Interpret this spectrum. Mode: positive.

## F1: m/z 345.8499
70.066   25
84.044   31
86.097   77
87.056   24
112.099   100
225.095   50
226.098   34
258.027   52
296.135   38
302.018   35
By mass alone: 86.097 C5H12N+, 84.044 C4H6NO+, 70.066 C4H8N+. Possible markers: 86.097 (leucine or isoleucine immonium), 84.044 (glutamate or glutamine fragment), 70.066 (proline immonium). Formula: undetermined. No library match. Eluted at 4.1 min.

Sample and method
Organism: Homo sapiens
MS platform: 6545 Q-TOF LC/MS
Method: reversed-phase LC
Dose: 5 uL injection
Study: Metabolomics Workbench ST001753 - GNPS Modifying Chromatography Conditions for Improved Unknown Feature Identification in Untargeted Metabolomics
Keywords: GNPS
MassIVE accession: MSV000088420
